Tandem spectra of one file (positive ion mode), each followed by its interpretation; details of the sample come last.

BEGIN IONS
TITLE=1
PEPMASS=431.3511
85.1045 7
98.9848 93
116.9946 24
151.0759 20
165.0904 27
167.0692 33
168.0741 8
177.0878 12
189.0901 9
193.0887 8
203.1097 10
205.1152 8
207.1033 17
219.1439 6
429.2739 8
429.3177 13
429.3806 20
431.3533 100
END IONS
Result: Best ion formula, uncertain: C28H47O3+. Retention time: 546 s.

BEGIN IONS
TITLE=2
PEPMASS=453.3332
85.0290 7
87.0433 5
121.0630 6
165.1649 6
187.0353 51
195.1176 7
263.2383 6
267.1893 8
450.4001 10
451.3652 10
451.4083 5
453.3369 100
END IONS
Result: Best ion formula, uncertain: C30H45O3+. This scan alone may not settle the call. Retention time: 546 s.

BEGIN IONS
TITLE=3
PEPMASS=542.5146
238.2563 3
252.2702 7
254.2509 4
256.2600 5
270.2792 14 C17H36NO+
271.2814 4
296.2470 2
298.2726 4 C18H36NO2+
506.4922 11 C33H64NO2+
507.4881 4
524.5051 52 C33H66NO3+
525.5060 17
526.5011 4
539.5241 3
540.4146 2
540.4589 3
540.5375 5
542.5159 100 precursor
END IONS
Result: Likely formula C33H67NO4 ([M+H]+, ion C33H68NO4+). This scan alone may not settle the call. Retention time: 547 s.

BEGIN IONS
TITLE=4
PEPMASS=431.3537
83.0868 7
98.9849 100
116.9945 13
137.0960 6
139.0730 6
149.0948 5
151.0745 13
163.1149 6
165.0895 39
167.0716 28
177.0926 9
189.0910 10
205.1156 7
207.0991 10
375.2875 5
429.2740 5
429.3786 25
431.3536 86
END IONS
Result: Best ion formula, uncertain: C28H47O3+. This scan alone may not settle the call. Retention time: 547 s.

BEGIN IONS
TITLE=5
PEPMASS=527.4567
89.0597 3
108.0829 3
117.0547 4
140.0812 3
142.0678 6
159.0610 3
160.0757 100 C10H10NO+
161.0777 17
177.0992 8
178.1035 3
227.1973 3
312.2536 6
407.4036 3
481.4409 3
510.4368 8
511.4291 4
524.6119 3
527.4598 50 precursor
END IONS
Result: Tentatively N-lignoceroyl-5-hydroxytryptamide, CCCCCCCCCCCCCCCCCCCCCCCC(=O)NCCc1c[nH]c2ccc(O)cc12 or a related isomer (C34H58N2O2, [M+H]+). Likely class: Indoles and derivatives. This scan alone may not settle the call. Retention time: 547 s.
Candidates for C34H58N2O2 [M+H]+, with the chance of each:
  N-lignoceroyl-5-hydroxytryptamide, CCCCCCCCCCCCCCCCCCCCCCCC(=O)NCCc1c[nH]c2ccc(O)cc12 0.59
  other 0.41

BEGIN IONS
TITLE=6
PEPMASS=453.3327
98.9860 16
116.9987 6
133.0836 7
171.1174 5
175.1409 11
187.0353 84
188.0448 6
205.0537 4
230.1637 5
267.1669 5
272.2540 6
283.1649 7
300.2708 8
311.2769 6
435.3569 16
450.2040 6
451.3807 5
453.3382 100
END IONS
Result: Best ion formula, uncertain: C30H45O3+. This scan alone may not settle the call. Some main peaks are unassigned, so the spectrum may be mixed. Retention time: 547 s.

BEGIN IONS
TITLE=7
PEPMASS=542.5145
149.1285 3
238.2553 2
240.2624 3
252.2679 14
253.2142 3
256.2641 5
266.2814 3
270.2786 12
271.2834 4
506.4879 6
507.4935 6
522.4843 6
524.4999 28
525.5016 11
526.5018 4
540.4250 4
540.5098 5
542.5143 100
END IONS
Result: Composition C33H68NO4+; not identified further. This scan alone may not settle the call. Retention time: 548 s.

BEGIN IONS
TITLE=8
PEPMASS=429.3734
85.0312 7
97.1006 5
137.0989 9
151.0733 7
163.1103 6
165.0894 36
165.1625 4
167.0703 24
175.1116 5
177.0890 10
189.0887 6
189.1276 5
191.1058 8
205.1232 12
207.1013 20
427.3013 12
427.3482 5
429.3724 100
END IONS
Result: Best ion formula, uncertain: C29H49O2+. Retention time: 548 s.

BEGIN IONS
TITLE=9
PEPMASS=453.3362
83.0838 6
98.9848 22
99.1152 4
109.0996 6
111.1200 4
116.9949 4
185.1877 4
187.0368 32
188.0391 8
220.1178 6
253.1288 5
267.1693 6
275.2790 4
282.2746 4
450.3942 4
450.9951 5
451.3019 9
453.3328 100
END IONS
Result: Best ion formula, uncertain: C30H45O3+. This scan alone may not settle the call. Retention time: 548 s.

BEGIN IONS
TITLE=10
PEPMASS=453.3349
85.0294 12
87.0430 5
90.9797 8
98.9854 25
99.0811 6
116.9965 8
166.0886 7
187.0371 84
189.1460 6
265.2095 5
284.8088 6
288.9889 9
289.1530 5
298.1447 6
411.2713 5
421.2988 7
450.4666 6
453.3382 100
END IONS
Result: Composition C30H45O3+; not identified further. This scan alone may not settle the call. Retention time: 549 s.

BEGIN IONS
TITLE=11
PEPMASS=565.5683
166.1255 1
281.2944 12 C18H37N2+
282.2793 66 C18H36NO+
283.2819 11
284.2840 3
299.3045 17 C18H39N2O+
300.3068 2
309.3258 14 C20H41N2+
310.3095 60 C20H40NO+
311.3125 13
327.3339 14
328.3333 2
547.5599 2
563.3466 2
563.5145 2
565.5670 100 precursor
END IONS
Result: Likely N-[2-(hexadecanoylamino)ethyl]octadecanamide, CCCCCCCCCCCCCCCCCC(=O)NCCNC(=O)CCCCCCCCCCCCCCC or a close isomer (C36H72N2O2, [M+H]+). Likely class: Fatty Acyls. Retention time: 549 s.
Candidates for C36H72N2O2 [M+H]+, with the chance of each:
  N-[2-(hexadecanoylamino)ethyl]octadecanamide, CCCCCCCCCCCCCCCCCC(=O)NCCNC(=O)CCCCCCCCCCCCCCC 0.73
  other 0.27

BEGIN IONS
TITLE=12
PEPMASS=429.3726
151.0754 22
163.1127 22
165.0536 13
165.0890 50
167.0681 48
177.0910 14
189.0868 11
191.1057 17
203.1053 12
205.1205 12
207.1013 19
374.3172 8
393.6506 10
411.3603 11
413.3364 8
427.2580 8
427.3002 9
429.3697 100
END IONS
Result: Composition C29H49O2+; not identified further. Retention time: 549 s.

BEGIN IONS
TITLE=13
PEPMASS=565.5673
281.2950 12 C18H37N2+
282.2795 50 C18H36NO+
283.2823 7
284.2928 1
299.3060 10 C18H39N2O+
300.3073 2
309.3258 9 C20H41N2+
310.3095 44 C20H40NO+
311.3145 8
312.3156 1
327.3363 10 C20H43N2O+
328.3385 2
565.5680 100 precursor
END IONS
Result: Likely N-[2-(hexadecanoylamino)ethyl]octadecanamide, CCCCCCCCCCCCCCCCCC(=O)NCCNC(=O)CCCCCCCCCCCCCCC or a close isomer (C36H72N2O2, [M+H]+). Likely class: Fatty Acyls. Retention time: 550 s.
Candidates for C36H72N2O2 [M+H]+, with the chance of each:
  N-[2-(hexadecanoylamino)ethyl]octadecanamide, CCCCCCCCCCCCCCCCCC(=O)NCCNC(=O)CCCCCCCCCCCCCCC 0.73
  other 0.27

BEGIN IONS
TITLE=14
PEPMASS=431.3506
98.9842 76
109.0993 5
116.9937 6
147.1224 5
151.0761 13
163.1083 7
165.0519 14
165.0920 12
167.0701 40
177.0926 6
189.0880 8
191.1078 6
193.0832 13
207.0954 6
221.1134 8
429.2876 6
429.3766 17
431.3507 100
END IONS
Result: Best ion formula, uncertain: C28H47O3+. This scan alone may not settle the call. Retention time: 550 s.

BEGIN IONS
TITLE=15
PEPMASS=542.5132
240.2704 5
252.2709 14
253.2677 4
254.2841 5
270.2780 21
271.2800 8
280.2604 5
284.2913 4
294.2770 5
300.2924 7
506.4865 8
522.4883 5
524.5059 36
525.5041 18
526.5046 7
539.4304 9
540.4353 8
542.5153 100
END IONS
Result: Likely formula C33H67NO4 ([M+H]+, ion C33H68NO4+). Retention time: 550 s.

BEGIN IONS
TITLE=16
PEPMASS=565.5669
281.2935 10 C18H37N2+
282.2793 64 C18H36NO+
283.2807 14
299.3052 10 C18H39N2O+
300.3078 3
309.3270 10 C20H41N2+
310.3103 64 C20H40NO+
311.3143 11
327.3365 13 C20H43N2O+
328.3395 2
565.5681 100 precursor
END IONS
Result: Likely N-[2-(hexadecanoylamino)ethyl]octadecanamide, CCCCCCCCCCCCCCCCCC(=O)NCCNC(=O)CCCCCCCCCCCCCCC or a close isomer (C36H72N2O2, [M+H]+). Likely class: Fatty Acyls. Retention time: 551 s.
Candidates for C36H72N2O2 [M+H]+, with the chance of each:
  N-[2-(hexadecanoylamino)ethyl]octadecanamide, CCCCCCCCCCCCCCCCCC(=O)NCCNC(=O)CCCCCCCCCCCCCCC 0.73
  other 0.27

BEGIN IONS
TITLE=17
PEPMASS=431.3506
81.0721 3
98.9847 31
137.0601 6 C8H9O2+
151.0759 11 C9H11O2+
165.0540 6 C9H9O3+
167.0694 36 C9H11O3+
168.0732 3
175.1107 5 C12H15O+
177.0930 4
179.1062 4 C11H15O2+
193.0892 4
207.1000 8 C12H15O3+
217.1272 4
221.1196 6
267.1672 4
413.3318 3
429.3675 7
431.3524 100 precursor
END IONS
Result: Best ion formula, uncertain: C28H47O3+. This scan alone may not settle the call. Retention time: 551 s.

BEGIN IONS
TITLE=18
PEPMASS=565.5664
281.2943 9 C18H37N2+
282.2788 58 C18H36NO+
283.2834 10
299.3041 11 C18H39N2O+
300.3091 3
309.3239 10
310.3104 61 C20H40NO+
311.3119 12
327.3367 13 C20H43N2O+
328.3417 2
565.5657 100 precursor
END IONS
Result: Likely N-[2-(hexadecanoylamino)ethyl]octadecanamide, CCCCCCCCCCCCCCCCCC(=O)NCCNC(=O)CCCCCCCCCCCCCCC or a close isomer (C36H72N2O2, [M+H]+). Likely class: Fatty Acyls. Retention time: 552 s.
Candidates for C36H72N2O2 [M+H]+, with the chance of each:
  N-[2-(hexadecanoylamino)ethyl]octadecanamide, CCCCCCCCCCCCCCCCCC(=O)NCCNC(=O)CCCCCCCCCCCCCCC 0.73
  other 0.27

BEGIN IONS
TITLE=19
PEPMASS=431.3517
98.9843 21
137.0609 3
151.0755 12 C9H11O2+
165.0532 6
165.0915 3 C10H13O2+
166.0981 3
167.0701 29 C9H11O3+
175.0736 3
177.0913 3 C11H13O2+
179.0706 5 C10H11O3+
179.1064 5 C11H15O2+
189.0934 3
192.0803 3
193.0842 6
207.1012 7 C12H15O3+
217.1216 3 C14H17O2+
235.1317 3 C14H19O3+
431.3517 100 precursor
END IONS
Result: Best ion formula, uncertain: C28H47O3+. This scan alone may not settle the call. Retention time: 552 s.

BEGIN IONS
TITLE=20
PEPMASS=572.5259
199.1689 3 C12H23O2+
227.2009 63 C14H27O2+
252.2679 6 C17H34N+
264.2672 23 C18H34N+
265.2516 13 C18H33O+
266.2490 6 C17H32NO+
270.2786 6 C17H36NO+
282.2801 60 C18H36NO+
283.2833 13
300.2890 16 C18H38NO2+
301.2949 7
318.2978 9
536.5002 16 C34H66NO3+
537.5115 5
554.5143 58 C34H68NO4+
555.5167 22
556.5117 4
572.5269 100 precursor
END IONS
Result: Likely formula C34H69NO5 ([M+H]+, ion C34H70NO5+). Likely class: Sphingolipids. Retention time: 553 s.

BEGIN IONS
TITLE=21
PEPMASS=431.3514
98.9850 18
139.0741 3
151.0749 13 C9H11O2+
165.0543 12 C9H9O3+
165.0914 5 C10H13O2+
167.0705 23 C9H11O3+
168.0744 3
179.1069 4 C11H15O2+
181.0841 3
189.0906 5 C12H13O2+
193.0845 11 C11H13O3+
195.0980 2
207.0996 8
209.1158 3 C12H17O3+
217.1223 3 C14H17O2+
221.1180 3 C13H17O3+
429.2793 3
431.3511 100 precursor
END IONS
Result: Best ion formula, uncertain: C28H47O3+. This scan alone may not settle the call. Retention time: 553 s.

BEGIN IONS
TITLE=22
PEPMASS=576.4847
171.1419 4
199.1695 10 C12H23O2+
227.2004 100 C14H27O2+
228.1991 11
255.2318 11 C16H31O2+
256.2312 5
280.2436 3
283.2620 6 C18H35O2+
284.2671 5
301.3025 3
377.2818 3
435.3214 3
555.5023 5
559.4581 6 C32H63O7+
573.3676 3
573.5212 3
574.4818 4
576.4803 12 precursor
END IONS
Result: Best ion formula, uncertain: C32H66NO7+. Another ion of the same compound would help confirm this. Retention time: 555 s.

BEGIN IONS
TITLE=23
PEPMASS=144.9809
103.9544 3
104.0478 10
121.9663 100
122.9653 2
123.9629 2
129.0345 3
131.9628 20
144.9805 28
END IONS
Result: Likely inorganic or metal-containing ion. Retention time: 556 s.

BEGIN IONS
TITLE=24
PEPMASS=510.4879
89.0591 9
117.0971 10
156.1731 8
180.0970 9
219.2070 8
250.2517 64 C17H32N+
251.2602 22
264.2683 46 C18H34N+
265.2692 28
282.2741 21
283.2819 12
367.7029 8
462.4678 11 C31H60NO+
474.4656 18 C32H60NO+
492.4746 100 C32H62NO2+
493.4937 11
494.3436 8
508.5789 40
END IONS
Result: Likely formula C32H63NO3 ([M+H]+, ion C32H64NO3+). Likely class: Sphingolipids. Retention time: 557 s.

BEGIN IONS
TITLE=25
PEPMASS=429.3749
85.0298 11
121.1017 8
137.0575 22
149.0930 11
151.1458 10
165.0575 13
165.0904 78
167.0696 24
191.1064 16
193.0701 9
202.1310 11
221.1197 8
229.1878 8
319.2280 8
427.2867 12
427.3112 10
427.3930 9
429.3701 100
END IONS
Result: Composition C29H49O2+; not identified further. This scan alone may not settle the call. Retention time: 557 s.

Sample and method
Sample origin: Homo sapiens
MS platform: maXis impact HD
Sample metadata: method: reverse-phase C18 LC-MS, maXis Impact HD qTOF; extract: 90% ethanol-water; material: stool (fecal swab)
Title: American Gut Phase 1 - Metabolomics
